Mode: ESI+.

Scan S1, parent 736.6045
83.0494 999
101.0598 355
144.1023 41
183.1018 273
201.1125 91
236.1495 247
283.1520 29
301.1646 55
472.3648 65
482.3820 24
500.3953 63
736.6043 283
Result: By mass alone: 101.0598 C5H9O2+, 83.0494 C5H7O+. No formula scored well. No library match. Eluted at 5.2 min.

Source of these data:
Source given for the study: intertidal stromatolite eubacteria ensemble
Mass spectrometer: Q Exactive
Preparation in this study: Stromatolite extracts and Combiflash C18 fractions analysed by LC-MS/MS on a Q Exactive.
Sample metadata: material: stromatolite; setting: intertidal pool; flag: 7
Title: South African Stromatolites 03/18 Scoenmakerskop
